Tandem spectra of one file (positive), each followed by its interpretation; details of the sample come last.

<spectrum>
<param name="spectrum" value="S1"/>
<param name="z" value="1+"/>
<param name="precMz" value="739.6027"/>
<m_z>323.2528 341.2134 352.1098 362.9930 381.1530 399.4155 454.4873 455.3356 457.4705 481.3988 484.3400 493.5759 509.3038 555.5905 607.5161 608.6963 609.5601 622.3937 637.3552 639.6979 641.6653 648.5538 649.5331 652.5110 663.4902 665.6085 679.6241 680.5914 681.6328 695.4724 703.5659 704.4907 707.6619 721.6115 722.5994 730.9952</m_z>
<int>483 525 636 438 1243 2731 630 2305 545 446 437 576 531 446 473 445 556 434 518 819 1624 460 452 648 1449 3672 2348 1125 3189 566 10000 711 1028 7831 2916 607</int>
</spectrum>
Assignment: Ion formula probably C42H84NaO8+. Another ion of the same compound would help confirm this. Much of the strong signal is not assigned to this ion. tR 30.7 min.

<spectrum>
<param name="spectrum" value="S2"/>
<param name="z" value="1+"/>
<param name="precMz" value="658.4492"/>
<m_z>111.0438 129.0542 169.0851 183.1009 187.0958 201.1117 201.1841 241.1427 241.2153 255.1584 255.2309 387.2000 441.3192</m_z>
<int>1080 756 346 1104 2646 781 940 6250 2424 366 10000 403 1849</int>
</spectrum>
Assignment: Ion formula probably C35H64NO10+. tR 29.4 min.
Peak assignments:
  111.0438 C6H7O2+
  129.0542 C6H9O3+
  183.1009 C10H15O3+
  187.0958 C9H15O4+
  201.1117 C10H17O4+
  201.1841 C12H25O2+
  241.1427 C13H21O4+
  241.2153 C15H29O2+
  255.2309 C16H31O2+
  387.2000 C19H31O8+
  441.3192 C25H45O6+

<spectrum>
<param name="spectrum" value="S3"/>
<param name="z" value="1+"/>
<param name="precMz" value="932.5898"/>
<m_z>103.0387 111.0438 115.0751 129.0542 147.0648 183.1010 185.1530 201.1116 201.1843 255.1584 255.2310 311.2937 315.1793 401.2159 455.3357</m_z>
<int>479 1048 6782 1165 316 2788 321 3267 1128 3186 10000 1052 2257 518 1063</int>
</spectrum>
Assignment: Fragments with one fitting formula: 129.0542 C6H9O3+, 115.0751 C6H11O2+, 111.0438 C6H7O2+. Formula: undetermined. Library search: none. tR 27.9 min.

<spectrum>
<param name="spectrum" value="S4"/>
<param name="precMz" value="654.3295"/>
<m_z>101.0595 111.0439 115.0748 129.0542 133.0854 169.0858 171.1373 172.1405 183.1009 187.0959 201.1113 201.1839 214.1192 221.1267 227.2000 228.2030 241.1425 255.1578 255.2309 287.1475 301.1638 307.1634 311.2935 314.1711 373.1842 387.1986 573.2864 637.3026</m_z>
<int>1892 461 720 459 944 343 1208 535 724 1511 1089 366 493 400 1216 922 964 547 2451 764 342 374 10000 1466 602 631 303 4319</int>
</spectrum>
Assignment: Ion formula probably C33H54NO8P2+. This spectrum alone may not be enough to confirm it. tR 27.7 min.
Peak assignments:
  101.0595 C5H9O2+
  111.0439 C6H7O2+
  115.0748 C6H11O2+
  129.0542 C6H9O3+
  171.1373 C10H19O2+
  183.1009 C10H15O3+
  187.0959 C9H15O4+
  201.1113 C10H17O4+
  214.1192 C7H21NO4P+
  227.2000 C14H27O2+
  241.1425 C13H21O4+
  255.1578 C14H23O4+
  255.2309 C16H31O2+
  311.2935 C20H39O2+
  637.3026 C33H51O8P2+ (loss of NH3)
Candidates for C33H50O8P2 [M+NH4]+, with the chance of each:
  CC(C)(C)c1ccc(OP2(=O)OCC3(CO2)COP(=O)(Oc2ccc(C(C)(C)C)cc2C(C)(C)C)OC3)c(C(C)(C)C)c1 (0.30)
  something else (0.70)

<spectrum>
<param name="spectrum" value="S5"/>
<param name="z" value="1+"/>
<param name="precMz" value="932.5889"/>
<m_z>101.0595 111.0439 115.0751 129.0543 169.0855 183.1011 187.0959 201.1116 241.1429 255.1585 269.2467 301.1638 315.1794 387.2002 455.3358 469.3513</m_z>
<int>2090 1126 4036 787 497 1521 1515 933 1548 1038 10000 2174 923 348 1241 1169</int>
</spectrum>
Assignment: Fragments with one fitting formula: 129.0543 C6H9O3+, 115.0751 C6H11O2+, 111.0439 C6H7O2+, 101.0595 C5H9O2+. Formula: undetermined. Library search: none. tR 29.9 min.

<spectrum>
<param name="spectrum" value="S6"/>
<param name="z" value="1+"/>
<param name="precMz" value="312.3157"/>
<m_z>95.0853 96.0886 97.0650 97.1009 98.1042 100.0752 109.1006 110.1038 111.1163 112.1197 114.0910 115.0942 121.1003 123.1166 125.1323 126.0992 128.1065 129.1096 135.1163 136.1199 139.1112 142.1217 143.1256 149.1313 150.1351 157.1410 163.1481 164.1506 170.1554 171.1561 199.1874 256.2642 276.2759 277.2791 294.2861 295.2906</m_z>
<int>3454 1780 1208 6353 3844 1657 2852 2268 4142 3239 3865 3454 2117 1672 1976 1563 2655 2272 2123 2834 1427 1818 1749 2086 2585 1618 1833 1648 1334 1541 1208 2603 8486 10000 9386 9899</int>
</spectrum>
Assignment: Losses from the precursor: NH3 to 295.2906, H2O + NH3 to 277.2791. Fragments with one fitting formula: 111.1163 C8H15+, 109.1006 C8H13+, 100.0752 C5H10NO+, 97.1009 C7H13+, 97.0650 C6H9O+, 95.0853 C7H11+. Formula: undetermined. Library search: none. tR 30.2 min.

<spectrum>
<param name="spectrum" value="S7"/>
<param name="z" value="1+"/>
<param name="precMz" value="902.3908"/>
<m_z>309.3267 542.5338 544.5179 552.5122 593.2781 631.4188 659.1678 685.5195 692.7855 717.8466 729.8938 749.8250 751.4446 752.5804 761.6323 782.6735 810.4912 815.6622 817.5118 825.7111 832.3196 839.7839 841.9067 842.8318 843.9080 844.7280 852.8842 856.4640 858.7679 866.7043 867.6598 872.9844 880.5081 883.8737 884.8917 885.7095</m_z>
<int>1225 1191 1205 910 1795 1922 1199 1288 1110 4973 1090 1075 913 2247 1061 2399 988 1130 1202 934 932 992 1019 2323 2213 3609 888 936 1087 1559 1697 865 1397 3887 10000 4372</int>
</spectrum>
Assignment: Ion formula probably C53H62NO8P2+. Another ion of the same compound would help confirm this. Much of the strong signal is not assigned to this ion. tR 30.4 min.

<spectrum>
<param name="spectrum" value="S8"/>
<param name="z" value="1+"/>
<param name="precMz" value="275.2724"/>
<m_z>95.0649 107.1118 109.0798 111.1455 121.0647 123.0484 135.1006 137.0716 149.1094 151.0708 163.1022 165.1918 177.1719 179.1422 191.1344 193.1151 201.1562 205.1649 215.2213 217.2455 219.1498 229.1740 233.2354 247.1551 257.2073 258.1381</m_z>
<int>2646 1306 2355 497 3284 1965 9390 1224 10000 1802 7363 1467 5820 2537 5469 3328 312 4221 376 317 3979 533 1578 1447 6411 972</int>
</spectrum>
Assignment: Ion formula C20H35+; adduct and structure open. This scan alone may not settle the call. Much of the strong signal is not assigned to this ion. tR 30.3 min.

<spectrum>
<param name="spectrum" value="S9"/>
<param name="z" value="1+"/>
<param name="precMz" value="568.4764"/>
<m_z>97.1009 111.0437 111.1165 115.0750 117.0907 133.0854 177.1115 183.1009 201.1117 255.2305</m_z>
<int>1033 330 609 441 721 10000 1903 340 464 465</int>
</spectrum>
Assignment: [M+NH4]+ of C30H62O8; a weak lead is CCCCCCCCCCCCCCCCOCCOCCOCCOCCOCCOCCOCCO or something close to it. Likely class: Organooxygen compounds. tR 28.0 min.
Peak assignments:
  97.1009 C7H13+
  111.1165 C8H15+
  115.0750 C6H11O2+
  117.0907 C6H13O2+
  201.1117 C10H17O4+
  255.2305 C16H31O2+
Candidates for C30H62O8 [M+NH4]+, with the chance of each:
  CCCCCCCCCCCCCCCCOCCOCCOCCOCCOCCOCCOCCO (0.61)
  something else (0.39)

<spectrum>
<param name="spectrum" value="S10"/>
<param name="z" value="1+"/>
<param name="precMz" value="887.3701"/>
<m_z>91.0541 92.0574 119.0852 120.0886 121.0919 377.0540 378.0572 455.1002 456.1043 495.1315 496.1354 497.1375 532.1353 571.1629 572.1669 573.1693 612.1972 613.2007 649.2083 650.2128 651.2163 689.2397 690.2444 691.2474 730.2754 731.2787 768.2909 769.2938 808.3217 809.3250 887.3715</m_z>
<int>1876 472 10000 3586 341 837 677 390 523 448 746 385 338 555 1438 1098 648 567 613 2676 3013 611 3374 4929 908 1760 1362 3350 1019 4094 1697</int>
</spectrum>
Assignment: Ion formula probably C53H59O8P2+. The selected precursor is its M+2 isotope peak. tR 30.5 min.

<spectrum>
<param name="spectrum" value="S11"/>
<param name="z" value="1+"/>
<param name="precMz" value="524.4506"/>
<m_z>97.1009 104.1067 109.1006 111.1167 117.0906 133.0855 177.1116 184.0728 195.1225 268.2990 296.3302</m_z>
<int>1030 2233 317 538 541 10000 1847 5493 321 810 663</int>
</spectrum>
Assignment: Fragments with one fitting formula: 133.0855 C6H13O3+, 117.0906 C6H13O2+, 111.1167 C8H15+, 104.1067 C5H14NO+, 97.1009 C7H13+. Possible markers: 133.0855 (polyethylene glycol unit), 104.1067 (choline). Formula: undetermined. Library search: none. tR 28.6 min.

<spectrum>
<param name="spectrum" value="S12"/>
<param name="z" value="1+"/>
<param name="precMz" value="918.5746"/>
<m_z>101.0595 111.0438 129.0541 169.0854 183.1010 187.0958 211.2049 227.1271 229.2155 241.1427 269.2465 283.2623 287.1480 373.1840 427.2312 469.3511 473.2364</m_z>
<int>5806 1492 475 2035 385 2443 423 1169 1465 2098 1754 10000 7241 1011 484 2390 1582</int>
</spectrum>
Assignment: Fragments with one fitting formula: 111.0438 C6H7O2+, 101.0595 C5H9O2+. Formula: undetermined. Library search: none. tR 30.0 min.

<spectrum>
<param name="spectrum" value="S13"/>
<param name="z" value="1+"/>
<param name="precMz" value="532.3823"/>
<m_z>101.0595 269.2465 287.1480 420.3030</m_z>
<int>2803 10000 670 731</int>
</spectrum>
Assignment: Candidate ion formulas, none certain: C28H54NO8+ (90% of fragment height). Under C28H54NO8+: main product ions: 287.1480 C14H23O6+, 269.2465 C17H33O2+, 101.0595 C5H9O2+. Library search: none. tR 27.6 min.

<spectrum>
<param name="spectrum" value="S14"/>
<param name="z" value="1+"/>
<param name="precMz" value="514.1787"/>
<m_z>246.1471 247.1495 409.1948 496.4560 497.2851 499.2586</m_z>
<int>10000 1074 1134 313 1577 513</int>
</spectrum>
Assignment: Candidate ion formulas, none certain: C24H33N3NaO4S2+ (57% of fragment height). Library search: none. tR 30.8 min.

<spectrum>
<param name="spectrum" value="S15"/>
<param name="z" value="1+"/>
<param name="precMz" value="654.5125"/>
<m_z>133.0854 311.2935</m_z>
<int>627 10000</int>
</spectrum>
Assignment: [M+NH4]+ of C34H68O10; a weak lead is CCCCCCCCCCCCCCCCCC(=O)OCCOCCOCCOCCOCCOCCOCCOCCO or something close to it. Likely class: Fatty Acyls. tR 29.2 min.
Peak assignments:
  311.2935 C20H39O2+
Candidates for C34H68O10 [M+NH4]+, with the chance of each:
  CCCCCCCCCCCCCCCCCC(=O)OCCOCCOCCOCCOCCOCCOCCOCCO (0.56)
  CC(C)CCCCCCCCCCCCCCC(=O)OCCOCCOCCOCCOCCOCCOCCOCCO (0.03)
  something else (0.41)

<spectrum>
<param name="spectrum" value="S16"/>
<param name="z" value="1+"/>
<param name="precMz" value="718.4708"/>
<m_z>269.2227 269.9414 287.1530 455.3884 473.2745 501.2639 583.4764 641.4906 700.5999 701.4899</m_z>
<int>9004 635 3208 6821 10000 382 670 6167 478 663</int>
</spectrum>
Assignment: Ion formula C37H68NO12+; adduct and structure open. This scan alone may not settle the call. tR 27.7 min.

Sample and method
Source: Homo sapiens
Acquired on: LTQ Orbitrap Velos
Method: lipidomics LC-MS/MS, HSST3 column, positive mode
Treatment: icMERS-CoV infection
Time: 0 h
Material: primary lung fibroblasts
Data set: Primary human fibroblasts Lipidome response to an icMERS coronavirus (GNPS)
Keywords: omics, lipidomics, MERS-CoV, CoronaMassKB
